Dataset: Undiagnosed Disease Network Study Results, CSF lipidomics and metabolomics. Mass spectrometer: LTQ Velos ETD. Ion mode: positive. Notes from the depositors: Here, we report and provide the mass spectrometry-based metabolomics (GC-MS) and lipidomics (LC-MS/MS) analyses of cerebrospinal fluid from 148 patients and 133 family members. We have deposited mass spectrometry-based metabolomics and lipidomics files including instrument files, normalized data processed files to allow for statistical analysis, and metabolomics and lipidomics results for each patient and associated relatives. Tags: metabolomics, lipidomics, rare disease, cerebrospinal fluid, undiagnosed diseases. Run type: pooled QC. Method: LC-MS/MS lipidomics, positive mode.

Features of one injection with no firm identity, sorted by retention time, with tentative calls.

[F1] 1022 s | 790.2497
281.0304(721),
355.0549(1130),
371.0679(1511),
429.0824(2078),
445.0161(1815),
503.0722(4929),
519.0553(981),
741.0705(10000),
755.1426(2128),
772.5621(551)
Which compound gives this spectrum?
Reads as siloxane background ion. This scan alone may not settle the call.

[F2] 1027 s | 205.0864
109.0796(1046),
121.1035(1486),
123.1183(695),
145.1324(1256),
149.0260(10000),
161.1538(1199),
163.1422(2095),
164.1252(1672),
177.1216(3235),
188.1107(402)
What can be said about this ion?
Ion formula probably C12H13O3+. This scan alone may not settle the call. Much of the strong signal is not assigned to this ion.

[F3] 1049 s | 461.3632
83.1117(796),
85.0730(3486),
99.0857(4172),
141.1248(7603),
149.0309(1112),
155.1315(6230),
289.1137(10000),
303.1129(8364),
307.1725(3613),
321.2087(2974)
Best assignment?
Ion formula C29H49O4+; adduct and structure open. This scan alone may not settle the call. Much of the strong signal is not assigned to this ion.

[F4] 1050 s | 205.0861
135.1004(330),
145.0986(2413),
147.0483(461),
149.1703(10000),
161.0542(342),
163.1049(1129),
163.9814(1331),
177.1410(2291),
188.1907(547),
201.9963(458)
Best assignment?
Ion formula probably C12H13O3+. This scan alone may not settle the call. Much of the strong signal is not assigned to this ion.

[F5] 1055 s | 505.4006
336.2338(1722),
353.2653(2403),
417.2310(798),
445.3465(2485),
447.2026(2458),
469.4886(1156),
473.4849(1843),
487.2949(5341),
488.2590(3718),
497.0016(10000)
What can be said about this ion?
Ion formula probably C30H53N2O4+. This scan alone may not settle the call. Much of the strong signal is not assigned to this ion.

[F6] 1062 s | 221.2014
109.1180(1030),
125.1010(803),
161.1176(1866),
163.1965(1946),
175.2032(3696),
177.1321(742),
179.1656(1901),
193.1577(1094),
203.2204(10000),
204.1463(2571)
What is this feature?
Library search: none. Formula: undetermined.

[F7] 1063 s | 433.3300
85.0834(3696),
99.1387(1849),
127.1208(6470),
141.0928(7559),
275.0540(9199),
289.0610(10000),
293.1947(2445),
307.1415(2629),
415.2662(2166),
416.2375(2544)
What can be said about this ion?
Ion formula probably C27H45O4+. This scan alone may not settle the call. Much of the strong signal is not assigned to this ion.

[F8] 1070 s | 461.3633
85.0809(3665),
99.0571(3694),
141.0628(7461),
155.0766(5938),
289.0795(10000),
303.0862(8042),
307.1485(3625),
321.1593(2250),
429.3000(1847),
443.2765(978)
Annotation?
Ion formula probably C29H49O4+. This scan alone may not settle the call. Much of the strong signal is not assigned to this ion.

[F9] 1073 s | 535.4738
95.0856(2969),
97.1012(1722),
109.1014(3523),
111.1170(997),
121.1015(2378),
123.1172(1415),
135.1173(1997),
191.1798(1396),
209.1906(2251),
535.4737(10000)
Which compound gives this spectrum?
Ion formula probably C34H63O4+.
Peak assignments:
535.4737 = C34H63O4+ (precursor)
209.1906 = C14H25O+
191.1798 = C14H23+
135.1173 = C10H15+
123.1172 = C9H15+
121.1015 = C9H13+
111.1170 = C8H15+
109.1014 = C8H13+
97.1012 = C7H13+
95.0856 = C7H11+

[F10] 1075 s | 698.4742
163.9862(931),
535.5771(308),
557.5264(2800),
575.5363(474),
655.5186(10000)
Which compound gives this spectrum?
Ion formula C36H70NNaO8P+; adduct and structure open. This scan alone may not settle the call. Much of the strong signal is not assigned to this ion.

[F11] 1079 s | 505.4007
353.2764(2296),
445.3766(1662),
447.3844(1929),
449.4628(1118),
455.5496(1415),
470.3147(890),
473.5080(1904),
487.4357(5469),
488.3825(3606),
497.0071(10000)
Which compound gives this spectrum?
Ion formula probably C30H53N2O4+. This scan alone may not settle the call. Much of the strong signal is not assigned to this ion.

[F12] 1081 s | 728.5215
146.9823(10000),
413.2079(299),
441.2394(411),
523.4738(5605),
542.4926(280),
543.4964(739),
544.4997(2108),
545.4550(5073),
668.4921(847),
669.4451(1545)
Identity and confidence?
C38H76NNaO8P+; most likely C38H76NO8P as [M+Na]+. No structure assigned.
Peak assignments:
545.4550 = C33H62NaO4+
523.4738 = C33H63O4+
441.2394 = C21H39NaO6P+
146.9823 = C2H5NaO4P+

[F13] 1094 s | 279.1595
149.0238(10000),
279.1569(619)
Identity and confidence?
C16H23O4+; most likely C16H22O4 as [M+H]+. No structure assigned. Likely class: Benzene and substituted derivatives.
Peak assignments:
279.1569 = C16H23O4+ (precursor)
149.0238 = C8H5O3+
Candidates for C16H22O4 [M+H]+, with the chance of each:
Diisobutyl phthalate, CC(C)COC(=O)c1ccccc1C(=O)OCC(C)C, p=0.30
Dibutyl phthalate, CCCCOC(=O)c1ccccc1C(=O)OCCCC, p=0.06
Octyl hydrogen phthalate, CCCCCCCCOC(=O)c1ccccc1C(=O)O, p=0.06
not listed, p=0.58

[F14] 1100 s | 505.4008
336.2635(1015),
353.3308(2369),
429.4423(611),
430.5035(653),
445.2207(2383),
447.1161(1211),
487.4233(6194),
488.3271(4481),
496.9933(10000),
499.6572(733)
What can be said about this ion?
Ion formula probably C30H53N2O4+. This scan alone may not settle the call.

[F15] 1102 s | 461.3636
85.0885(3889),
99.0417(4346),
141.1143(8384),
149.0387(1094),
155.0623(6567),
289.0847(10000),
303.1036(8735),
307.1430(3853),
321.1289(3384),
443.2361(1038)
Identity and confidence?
Ion formula probably C29H49O4+. This scan alone may not settle the call. Much of the strong signal is not assigned to this ion.

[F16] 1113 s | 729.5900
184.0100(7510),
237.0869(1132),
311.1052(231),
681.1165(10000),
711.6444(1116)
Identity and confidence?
Ion formula probably C41H82N2O6P+. This scan alone may not settle the call. Much of the strong signal is not assigned to this ion.

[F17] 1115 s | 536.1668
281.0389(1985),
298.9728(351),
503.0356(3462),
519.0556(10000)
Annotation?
Reads as siloxane background ion. This scan alone may not settle the call.

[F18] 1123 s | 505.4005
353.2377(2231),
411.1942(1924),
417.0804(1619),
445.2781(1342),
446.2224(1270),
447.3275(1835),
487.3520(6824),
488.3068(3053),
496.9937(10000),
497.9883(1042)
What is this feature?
Ion formula probably C30H53N2O4+. This scan alone may not settle the call. Much of the strong signal is not assigned to this ion.

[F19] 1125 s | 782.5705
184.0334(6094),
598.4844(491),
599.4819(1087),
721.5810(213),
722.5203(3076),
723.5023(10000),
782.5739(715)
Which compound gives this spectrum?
Ion formula probably C44H81NO8P+.

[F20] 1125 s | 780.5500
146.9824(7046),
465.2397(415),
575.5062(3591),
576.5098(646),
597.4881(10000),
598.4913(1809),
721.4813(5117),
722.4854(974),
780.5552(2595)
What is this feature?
A weak lead: PC 34:2, C42H80NO8P, [M+Na]+.
Peak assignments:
780.5552 = C42H80NNaO8P+ (precursor)
721.4813 = C39H71NaO8P+ loss of C3H9N
575.5062 = C37H67O4+
465.2397 = C23H39NaO6P+
146.9824 = C2H5NaO4P+

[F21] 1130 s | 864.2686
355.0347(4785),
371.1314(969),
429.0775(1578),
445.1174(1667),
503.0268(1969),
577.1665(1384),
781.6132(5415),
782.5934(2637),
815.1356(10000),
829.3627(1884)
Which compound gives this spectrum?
Reads as siloxane background ion. This scan alone may not settle the call.

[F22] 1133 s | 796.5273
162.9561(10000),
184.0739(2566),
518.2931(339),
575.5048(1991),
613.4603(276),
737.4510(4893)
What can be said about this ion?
Ion formula probably C42H80KNO8P+.
Peak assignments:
737.4510 = C39H71KO8P+ loss of C3H9N
575.5048 = C37H67O4+
162.9561 = C2H5KO4P+

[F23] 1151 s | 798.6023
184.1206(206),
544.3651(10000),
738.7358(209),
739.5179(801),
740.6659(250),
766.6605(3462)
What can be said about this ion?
Ion formula C45H85NO8P+; adduct and structure open. This scan alone may not settle the call. Much of the strong signal is not assigned to this ion.

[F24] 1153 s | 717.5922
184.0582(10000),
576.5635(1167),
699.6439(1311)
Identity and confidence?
Ion formula probably C40H82N2O6P+. This scan alone may not settle the call. Much of the strong signal is not assigned to this ion.

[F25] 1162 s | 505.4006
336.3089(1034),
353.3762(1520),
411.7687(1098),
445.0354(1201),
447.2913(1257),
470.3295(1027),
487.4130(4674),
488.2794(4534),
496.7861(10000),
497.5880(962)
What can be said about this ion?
Ion formula probably C30H53N2O4+. This scan alone may not settle the call.

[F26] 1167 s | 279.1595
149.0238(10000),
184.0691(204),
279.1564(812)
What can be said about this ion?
C16H23O4+; most likely C16H22O4 as [M+H]+. No structure assigned. Likely class: Benzene and substituted derivatives.
Peak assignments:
149.0238 = C8H5O3+
Candidates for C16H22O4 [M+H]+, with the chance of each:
Diisobutyl phthalate, CC(C)COC(=O)c1ccccc1C(=O)OCC(C)C, p=0.30
Octyl hydrogen phthalate, CCCCCCCCOC(=O)c1ccccc1C(=O)O, p=0.07
Dibutyl phthalate, CCCCOC(=O)c1ccccc1C(=O)OCCCC, p=0.07
not listed, p=0.56

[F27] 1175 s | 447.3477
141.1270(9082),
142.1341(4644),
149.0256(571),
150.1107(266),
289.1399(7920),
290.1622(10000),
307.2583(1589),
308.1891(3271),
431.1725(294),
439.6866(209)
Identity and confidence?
Ion formula probably C28H47O4+. Much of the strong signal is not assigned to this ion.

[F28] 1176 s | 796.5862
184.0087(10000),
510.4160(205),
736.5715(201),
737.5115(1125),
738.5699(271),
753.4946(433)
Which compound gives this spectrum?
Ion formula probably C45H83NO8P+. This scan alone may not settle the call.

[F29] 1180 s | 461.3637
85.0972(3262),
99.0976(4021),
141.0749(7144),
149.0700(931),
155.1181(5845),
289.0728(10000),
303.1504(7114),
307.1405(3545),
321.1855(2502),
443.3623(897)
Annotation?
Ion formula probably C29H49O4+. This scan alone may not settle the call. Much of the strong signal is not assigned to this ion.

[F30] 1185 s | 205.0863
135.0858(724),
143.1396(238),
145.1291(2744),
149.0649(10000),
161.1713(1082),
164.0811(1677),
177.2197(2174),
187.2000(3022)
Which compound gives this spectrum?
Ion formula probably C12H13O3+. This scan alone may not settle the call. Much of the strong signal is not assigned to this ion.

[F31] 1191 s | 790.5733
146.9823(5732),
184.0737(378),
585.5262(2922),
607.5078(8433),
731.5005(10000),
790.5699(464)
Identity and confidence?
C44H82NNaO7P+; most likely C44H82NO7P as [M+Na]+. No structure assigned. Likely class: Glycerophospholipids.
Peak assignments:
790.5699 = C44H82NNaO7P+ (precursor)
731.5005 = C41H73NaO7P+ loss of C3H9N
585.5262 = C39H69O3+
146.9823 = C2H5NaO4P+

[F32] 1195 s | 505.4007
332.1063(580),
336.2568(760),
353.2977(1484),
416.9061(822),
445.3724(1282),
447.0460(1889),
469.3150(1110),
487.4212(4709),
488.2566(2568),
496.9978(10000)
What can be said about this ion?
Ion formula probably C30H53N2O4+. This scan alone may not settle the call. Much of the strong signal is not assigned to this ion.

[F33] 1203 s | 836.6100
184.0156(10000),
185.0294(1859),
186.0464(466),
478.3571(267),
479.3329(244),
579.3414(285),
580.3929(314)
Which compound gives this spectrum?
A weak lead: PC 40:6, C48H84NO8P, [M+H]+. The selected precursor is its M+2 isotope peak.

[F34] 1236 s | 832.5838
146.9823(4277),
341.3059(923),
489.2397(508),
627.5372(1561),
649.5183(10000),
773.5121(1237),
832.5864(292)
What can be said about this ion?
A weak lead: PC 38:4, C46H84NO8P, [M+Na]+.
Peak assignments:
832.5864 = C46H84NNaO8P+ (precursor)
773.5121 = C43H75NaO8P+ loss of C3H9N
627.5372 = C41H71O4+
489.2397 = C25H39NaO6P+
341.3059 = C21H41O3+
146.9823 = C2H5NaO4P+
